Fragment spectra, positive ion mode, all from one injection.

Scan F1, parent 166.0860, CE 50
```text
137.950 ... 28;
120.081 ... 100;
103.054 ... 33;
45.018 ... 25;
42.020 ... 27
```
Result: Neutral losses: CH2O2 to 120.081. Fragments: 120.081 C8H10N+, 103.054 C8H7+. Likely formula C9H11NO2 ([M+H]+, ion C9H12NO2+). RT = 8.4 min.
Chance of each structure for C9H11NO2 [M+H]+: Phenylalanine, NC(Cc1ccccc1)C(=O)O: 37%; not listed: 63%

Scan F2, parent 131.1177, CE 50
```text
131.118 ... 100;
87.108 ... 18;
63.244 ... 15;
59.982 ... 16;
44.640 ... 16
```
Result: The ion is C6H15N2O+. This scan alone may not settle the call. RT = 8.4 min

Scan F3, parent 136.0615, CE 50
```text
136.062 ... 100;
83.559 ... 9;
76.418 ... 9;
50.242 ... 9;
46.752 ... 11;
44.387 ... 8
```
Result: The ion is C5H6N5+. This scan alone may not settle the call. RT = 8.4 min

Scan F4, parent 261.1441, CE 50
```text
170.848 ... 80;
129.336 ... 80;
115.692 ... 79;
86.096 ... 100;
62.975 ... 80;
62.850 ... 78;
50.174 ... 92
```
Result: The ion is C11H21N2O5+. This scan alone may not settle the call. Much of the strong signal is not assigned to this ion. RT = 8.4 min

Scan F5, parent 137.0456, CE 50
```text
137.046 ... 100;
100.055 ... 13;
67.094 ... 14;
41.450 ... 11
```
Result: The ion is C5H5N4O+. This scan alone may not settle the call. RT = 8.4 min

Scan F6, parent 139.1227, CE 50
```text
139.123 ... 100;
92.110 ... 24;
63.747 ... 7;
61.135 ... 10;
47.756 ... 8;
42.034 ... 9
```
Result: The ion is C8H15N2+. This scan alone may not settle the call. RT = 8.4 min

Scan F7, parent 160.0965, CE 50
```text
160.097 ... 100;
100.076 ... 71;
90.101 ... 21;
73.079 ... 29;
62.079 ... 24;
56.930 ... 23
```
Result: Neutral losses: C2H4O2 to 100.076. Likely formula C7H13NO3 ([M+H]+, ion C7H14NO3+). RT = 8.4 min

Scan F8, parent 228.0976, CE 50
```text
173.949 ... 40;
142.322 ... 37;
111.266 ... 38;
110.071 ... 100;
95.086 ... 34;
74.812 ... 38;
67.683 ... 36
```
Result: Assigned ions: 110.071 C5H8N3+, 95.086 C7H11+. Tentative composition C9H14N3O4+. Much of the strong signal is not assigned to this ion. RT = 8.4 min

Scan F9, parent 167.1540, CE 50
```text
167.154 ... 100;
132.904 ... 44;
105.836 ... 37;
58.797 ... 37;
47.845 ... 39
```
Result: Tentative composition C10H19N2+. This scan alone may not settle the call. Much of the strong signal is not assigned to this ion. RT = 8.4 min

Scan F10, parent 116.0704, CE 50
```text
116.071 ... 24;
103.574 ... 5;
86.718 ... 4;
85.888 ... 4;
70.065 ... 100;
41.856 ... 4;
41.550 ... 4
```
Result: Neutral losses: CH2O2 to 70.065. Likely formula C5H9NO2 ([M+H]+, ion C5H10NO2+). Likely class: Carboxylic acids and derivatives. This scan alone may not settle the call. RT = 8.4 min.
Chance of each structure for C5H9NO2 [M+H]+: Proline, O=C(O)C1CCCN1: 33%; not listed: 67%

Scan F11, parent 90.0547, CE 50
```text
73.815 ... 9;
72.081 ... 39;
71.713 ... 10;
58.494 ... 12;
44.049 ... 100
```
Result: Neutral losses: CH2O2 to 44.049. Tentatively Alanine, CC(N)C(=O)O (C3H7NO2, [M+H]+). Likely class: Carboxylic acids and derivatives. RT = 8.4 min.
Chance of each structure for C3H7NO2 [M+H]+: Alanine, CC(N)C(=O)O: 51%; Sarcosine, CNCC(=O)O: 13%; not listed: 36%

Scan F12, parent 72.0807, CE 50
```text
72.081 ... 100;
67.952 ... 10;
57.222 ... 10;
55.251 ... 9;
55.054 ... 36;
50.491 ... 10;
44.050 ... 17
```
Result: Neutral losses: NH3 to 55.054, C2H4 to 44.050. Assigned ions: 55.054 C4H7+, 44.050 C2H6N+. Likely formula C4H9N ([M+H]+, ion C4H10N+). RT = 8.4 min.
Chance of each structure for C4H9N [M+H]+: Pyrrolidine, C1CCNC1: 18%; but-1-en-2-amine, C=C(N)CC: 3%; N-methylprop-1-en-2-amine, C=C(C)NC: 3%; not listed: 76%

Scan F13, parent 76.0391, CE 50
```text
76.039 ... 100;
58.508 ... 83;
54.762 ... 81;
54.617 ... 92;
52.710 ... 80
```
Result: Tentative composition C2H6NO2+. This scan alone may not settle the call. Much of the strong signal is not assigned to this ion. RT = 8.4 min

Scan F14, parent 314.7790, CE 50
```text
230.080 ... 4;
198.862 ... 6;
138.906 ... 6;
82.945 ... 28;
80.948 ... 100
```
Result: Reads as inorganic or metal-containing ion. RT = 8.4 min

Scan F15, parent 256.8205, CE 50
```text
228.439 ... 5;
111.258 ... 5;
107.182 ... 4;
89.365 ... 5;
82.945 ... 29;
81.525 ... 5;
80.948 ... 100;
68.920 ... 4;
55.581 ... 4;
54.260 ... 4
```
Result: Reads as inorganic or metal-containing ion. This scan alone may not settle the call. RT = 8.4 min

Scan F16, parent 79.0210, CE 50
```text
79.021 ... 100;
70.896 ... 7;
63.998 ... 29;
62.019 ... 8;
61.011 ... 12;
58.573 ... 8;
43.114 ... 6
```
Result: Neutral losses: H2O to 61.011. [M+H]+ of C2H6OS, probably Dimethyl sulfoxide, C[S+](C)[O-]. RT = 8.4 min.
Chance of each structure for C2H6OS [M+H]+: Dimethyl sulfoxide, C[S+](C)[O-]: 89%; not listed: 11%

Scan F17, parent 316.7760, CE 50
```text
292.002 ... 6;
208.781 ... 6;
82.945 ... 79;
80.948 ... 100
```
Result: Reads as inorganic or metal-containing ion. RT = 8.4 min

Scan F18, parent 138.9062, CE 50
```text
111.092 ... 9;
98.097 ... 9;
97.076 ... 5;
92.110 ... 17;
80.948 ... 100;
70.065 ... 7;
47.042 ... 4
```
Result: No annotation. RT = 8.4 min

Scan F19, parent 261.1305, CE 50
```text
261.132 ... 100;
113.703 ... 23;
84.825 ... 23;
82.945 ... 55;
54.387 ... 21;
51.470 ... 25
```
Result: The ion is C10H22NaO6+. This ion alone may not settle the call. Much of the strong signal is not assigned to this ion. RT = 8.4 min

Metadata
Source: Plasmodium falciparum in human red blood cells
Mass spectrometer: Thermo Orbitrap Exploris 240
Sample: health: infected; treatment: vehicle (DMSO); strain: PfD7-GFP; time: 12 h; material: red blood cells; chromatography: HILIC; Atlantis Premier BEH Z-HILIC (100 x 2.1mm, 1.7um)
Title: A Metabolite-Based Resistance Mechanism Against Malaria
